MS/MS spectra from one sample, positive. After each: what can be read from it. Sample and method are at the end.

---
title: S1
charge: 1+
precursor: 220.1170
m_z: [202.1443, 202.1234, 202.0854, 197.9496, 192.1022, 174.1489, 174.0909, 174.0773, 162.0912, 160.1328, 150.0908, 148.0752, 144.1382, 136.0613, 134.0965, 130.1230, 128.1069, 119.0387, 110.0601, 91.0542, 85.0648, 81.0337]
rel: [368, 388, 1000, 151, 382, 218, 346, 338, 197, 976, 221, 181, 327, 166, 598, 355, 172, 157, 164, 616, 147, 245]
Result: Ion formula probably C9H18NO5+. This scan alone may not settle the call. Observed at 45 s.

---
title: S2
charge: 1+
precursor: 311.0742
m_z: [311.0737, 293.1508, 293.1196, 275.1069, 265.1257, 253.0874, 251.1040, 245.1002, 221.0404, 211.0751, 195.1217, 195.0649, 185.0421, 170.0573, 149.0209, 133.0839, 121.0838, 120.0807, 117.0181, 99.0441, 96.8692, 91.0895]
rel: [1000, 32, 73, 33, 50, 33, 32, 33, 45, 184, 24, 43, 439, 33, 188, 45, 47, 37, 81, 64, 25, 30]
assignment: ["C12H16NaO8+ (precursor)", null, null, null, null, null, null, null, null, null, null, "C10H11O4+", "C6H10NaO5+", null, "C6H6NaO3+", null, null, null, "C4H5O4+", "C5H7O2+", null, null]
Result: Likely formula C12H16O8 ([M+Na]+, ion C12H16NaO8+). Observed at 38 s.
Chance of each structure for C12H16O8 [M+Na]+: Cc1occc(=O)c1OC1OC(CO)C(O)C(O)C1O (0.16) | Glucosylisomaltol, CC(=O)c1occc1OC1OC(CO)C(O)C(O)C1O (0.04) | none of these (0.80)

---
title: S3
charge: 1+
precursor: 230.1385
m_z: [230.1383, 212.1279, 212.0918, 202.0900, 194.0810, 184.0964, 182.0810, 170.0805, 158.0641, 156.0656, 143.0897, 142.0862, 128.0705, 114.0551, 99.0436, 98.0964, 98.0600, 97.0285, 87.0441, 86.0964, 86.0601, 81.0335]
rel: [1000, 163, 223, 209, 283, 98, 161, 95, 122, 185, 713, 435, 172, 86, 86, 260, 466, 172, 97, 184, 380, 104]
assignment: ["C11H20NO4+ (precursor)", "C11H18NO3+ (loss of H2O)", null, null, null, "C9H14NO3+ (loss of C2H6O)", "C9H12NO3+ (loss of C2H8O)", "C8H12NO3+ (loss of C3H8O)", null, "C7H10NO3+ (loss of C4H10O)", null, "C7H12NO2+ (loss of C4H8O2)", "C6H10NO2+", "C5H8NO2+", "C5H7O2+", "C6H12N+", "C5H8NO+", "C5H5O2+", "C4H7O2+", "C5H12N+", "C4H8NO+", "C5H5O+"]
Result: Ion formula probably C11H20NO4+. Observed at 26 s.

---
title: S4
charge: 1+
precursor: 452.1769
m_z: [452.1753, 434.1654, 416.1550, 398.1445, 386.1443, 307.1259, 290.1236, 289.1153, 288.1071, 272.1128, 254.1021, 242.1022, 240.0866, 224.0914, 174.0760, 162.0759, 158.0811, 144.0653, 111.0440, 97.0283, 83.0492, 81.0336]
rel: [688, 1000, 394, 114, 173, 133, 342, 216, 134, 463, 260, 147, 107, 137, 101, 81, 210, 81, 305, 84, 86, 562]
assignment: ["C18H30NO12+ (precursor)", "C18H28NO11+ (loss of H2O)", "C18H26NO10+ (loss of 2 H2O)", "C18H24NO9+ (loss of 3 H2O)", "C17H24NO9+ (loss of CH6O3)", null, "C12H20NO7+", "C12H19NO7+•", "C12H18NO7+", "C12H18NO6+", "C12H16NO5+", "C11H16NO5+", "C11H14NO5+", "C11H14NO4+", "C7H12NO4+", "C6H12NO4+", "C7H12NO3+", "C6H10NO3+", "C6H7O2+", "C5H5O2+", "C5H7O+", "C5H5O+"]
Result: Ion formula probably C18H30NO12+. Observed at 22 s.

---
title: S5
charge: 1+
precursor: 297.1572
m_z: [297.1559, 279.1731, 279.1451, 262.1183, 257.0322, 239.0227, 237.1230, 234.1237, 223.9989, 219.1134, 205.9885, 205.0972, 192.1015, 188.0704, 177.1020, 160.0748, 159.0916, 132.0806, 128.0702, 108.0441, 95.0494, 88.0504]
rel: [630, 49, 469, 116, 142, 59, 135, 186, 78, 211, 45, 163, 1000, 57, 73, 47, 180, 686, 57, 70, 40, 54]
assignment: ["C13H21N4O4+ (precursor)", null, "C13H19N4O3+ (loss of H2O)", "C13H16N3O3+ (loss of H2O + NH3)", null, null, "C12H17N2O3+ (loss of CH4N2O)", "C12H16N3O2+ (loss of CH5NO2)", null, "C12H15N2O2+ (loss of CH6N2O2)", null, "C11H13N2O2+ (loss of C2H8N2O2)", "C11H14NO2+", "C11H10NO2+", "C10H13N2O+", "C10H10NO+", "C10H11N2+", "C9H10N+", "C6H10NO2+", "C6H6NO+", "C6H7O+", null]
Result: Ion formula probably C13H21N4O4+. Observed at 47 s.
Chance of each structure for C13H20N4O4 [M+H]+: COC(=O)C(CCCNC(=N)N)n1c(C=O)ccc1CO (in silico) (0.15) | none of these (0.85)

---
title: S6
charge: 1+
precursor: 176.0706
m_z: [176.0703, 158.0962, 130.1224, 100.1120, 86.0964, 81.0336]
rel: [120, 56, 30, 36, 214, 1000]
assignment: ["C10H10NO2+ (precursor)", null, null, null, null, "C5H5O+ (loss of C5H5NO)"]
Result: Ion formula probably C10H10NO2+. Observed at 34 s.

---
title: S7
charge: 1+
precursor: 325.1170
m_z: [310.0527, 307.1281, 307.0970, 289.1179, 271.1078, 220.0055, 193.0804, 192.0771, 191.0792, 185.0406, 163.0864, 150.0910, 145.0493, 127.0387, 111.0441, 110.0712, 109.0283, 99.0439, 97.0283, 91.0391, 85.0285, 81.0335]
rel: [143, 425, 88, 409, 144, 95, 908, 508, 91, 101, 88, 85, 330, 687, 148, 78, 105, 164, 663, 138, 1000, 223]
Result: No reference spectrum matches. Formula: undetermined. By mass alone: 111.0441 C6H7O2+, 110.0712 C5H8N3+, 91.0391 C3H7O3+, 85.0285 C4H5O2+, 81.0335 C5H5O+. Observed at 28 s.

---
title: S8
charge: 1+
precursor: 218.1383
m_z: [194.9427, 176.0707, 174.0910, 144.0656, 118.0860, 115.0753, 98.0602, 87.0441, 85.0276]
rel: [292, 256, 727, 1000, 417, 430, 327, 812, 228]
assignment: [null, null, null, "C6H10NO3+ (loss of C4H10O)", "C5H12NO2+", "C6H11O2+", "C5H8NO+", "C4H7O2+", "C4H5O2+"]
Result: Ion formula probably C10H20NO4+. Observed at 70 s.

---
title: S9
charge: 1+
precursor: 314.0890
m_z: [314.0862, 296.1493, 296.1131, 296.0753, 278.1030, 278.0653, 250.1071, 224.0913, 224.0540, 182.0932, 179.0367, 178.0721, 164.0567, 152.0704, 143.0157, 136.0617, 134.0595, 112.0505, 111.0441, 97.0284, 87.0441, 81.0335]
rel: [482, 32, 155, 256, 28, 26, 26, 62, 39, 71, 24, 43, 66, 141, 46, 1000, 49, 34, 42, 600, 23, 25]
assignment: ["C14H12N5O4+ (precursor)", null, null, null, null, null, null, null, null, null, null, "C7H8N5O+", "C6H6N5O+", null, null, "C5H6N5+", "C8H8NO+", null, "C6H7O2+", "C5H5O2+", null, null]
Result: Ion formula probably C14H12N5O4+. Observed at 24 s.

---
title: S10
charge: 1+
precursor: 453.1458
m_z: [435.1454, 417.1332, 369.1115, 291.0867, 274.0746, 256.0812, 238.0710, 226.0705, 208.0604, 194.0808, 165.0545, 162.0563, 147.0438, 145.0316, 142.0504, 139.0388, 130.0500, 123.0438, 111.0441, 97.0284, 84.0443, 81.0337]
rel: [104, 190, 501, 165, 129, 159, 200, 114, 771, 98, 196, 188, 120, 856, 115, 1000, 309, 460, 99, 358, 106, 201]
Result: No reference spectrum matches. Formula: undetermined. By mass alone: 142.0504 C6H8NO3+, 130.0500 C5H8NO3+, 111.0441 C6H7O2+, 97.0284 C5H5O2+, 84.0443 C4H6NO+, 81.0337 C5H5O+. Observed at 44 s.

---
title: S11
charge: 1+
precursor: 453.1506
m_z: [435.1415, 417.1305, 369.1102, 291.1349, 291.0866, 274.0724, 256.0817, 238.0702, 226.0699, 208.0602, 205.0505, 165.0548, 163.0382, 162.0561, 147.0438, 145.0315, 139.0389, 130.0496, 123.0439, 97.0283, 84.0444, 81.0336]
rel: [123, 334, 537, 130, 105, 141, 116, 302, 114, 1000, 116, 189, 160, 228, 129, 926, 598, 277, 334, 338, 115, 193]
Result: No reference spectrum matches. Tentative formulas, best first: C21H29N2O5S2+, score 0.09. Precursor loses H2O to 435.1415, 2 H2O to 417.1305. By mass alone: 139.0389 C7H7O3+, 130.0496 C5H8NO3+, 84.0444 C4H6NO+, 81.0336 C5H5O+. Observed at 48 s.

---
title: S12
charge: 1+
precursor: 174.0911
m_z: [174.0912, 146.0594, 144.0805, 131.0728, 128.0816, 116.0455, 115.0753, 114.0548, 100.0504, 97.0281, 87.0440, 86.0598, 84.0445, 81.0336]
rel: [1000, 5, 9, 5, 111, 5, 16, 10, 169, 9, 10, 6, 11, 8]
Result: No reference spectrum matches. Formula: undetermined. By mass alone: 144.0805 C10H10N+. Observed at 46 s.

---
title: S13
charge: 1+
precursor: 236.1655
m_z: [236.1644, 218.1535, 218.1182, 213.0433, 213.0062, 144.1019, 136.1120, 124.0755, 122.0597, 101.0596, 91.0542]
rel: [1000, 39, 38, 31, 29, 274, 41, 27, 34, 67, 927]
assignment: ["C14H22NO2+ (precursor)", "C14H20NO+ (loss of H2O)", null, null, null, "C7H14NO2+ (loss of C7H8)", "C9H14N+", null, null, "C5H9O2+", "C7H7+"]
Result: Likely formula C14H22NO2 ([M]+, ion C14H22NO2+). Observed at 75 s.
Chance of each structure for C14H22NO2 [M]+: C[N+](C)(CCCCC(=O)O)Cc1ccccc1 (in silico) (0.17) | none of these (0.83)

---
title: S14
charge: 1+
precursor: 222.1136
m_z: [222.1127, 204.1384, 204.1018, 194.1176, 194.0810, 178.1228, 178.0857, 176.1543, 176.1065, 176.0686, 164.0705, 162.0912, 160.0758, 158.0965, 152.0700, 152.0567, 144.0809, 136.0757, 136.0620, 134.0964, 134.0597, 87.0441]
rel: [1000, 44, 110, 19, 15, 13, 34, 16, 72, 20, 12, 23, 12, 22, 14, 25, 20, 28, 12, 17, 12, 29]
assignment: ["C12H16NO3+ (precursor)", null, "C12H14NO2+ (loss of H2O)", "C11H16NO2+ (loss of CO)", "C10H12NO3+ (loss of C2H4)", "C11H16NO+ (loss of CO2)", "C10H12NO2+ (loss of C2H4O)", null, "C11H14NO+ (loss of CH2O2)", null, "C9H10NO2+ (loss of C3H6O)", "C10H12NO+ (loss of C2H4O2)", "C10H10NO+ (loss of C2H6O2)", "C11H12N+ (loss of CH2O2 + H2O)", "C8H10NO2+ (loss of C4H6O)", null, "C10H10N+ (loss of C2H6O3)", "C8H10NO+ (loss of C4H6O2)", null, "C9H12N+ (loss of C3H4O3)", "C8H8NO+ (loss of C4H8O2)", "C4H7O2+"]
Result: Likely formula C12H15NO3 ([M+H]+, ion C12H16NO3+). This scan alone may not settle the call. Observed at 28 s.

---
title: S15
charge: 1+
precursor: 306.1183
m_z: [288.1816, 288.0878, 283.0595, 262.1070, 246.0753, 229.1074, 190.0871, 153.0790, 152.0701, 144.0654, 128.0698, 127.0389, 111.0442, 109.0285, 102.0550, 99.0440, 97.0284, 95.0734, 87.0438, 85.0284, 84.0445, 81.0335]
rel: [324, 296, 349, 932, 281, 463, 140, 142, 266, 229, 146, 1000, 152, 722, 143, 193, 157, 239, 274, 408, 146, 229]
assignment: [null, null, null, null, null, "C11H17O5+ (loss of CH3NO3)", "C11H12NO2+", "C8H11NO2+•", "C8H10NO2+", "C6H10NO3+", "C6H10NO2+", "C6H7O3+", "C6H7O2+", "C6H5O2+", "C4H8NO2+", "C5H7O2+", "C5H5O2+", null, "C4H7O2+", "C4H5O2+", "C4H6NO+", "C5H5O+"]
Result: Ion formula probably C12H20NO8+. Observed at 33 s.

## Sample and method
Source given for the study: Homo sapiens
Acquired on: Q Exactive
Extract: ethanol
Setting: house
Material: surface swab
Dataset: Homechem LCMS data
Keywords: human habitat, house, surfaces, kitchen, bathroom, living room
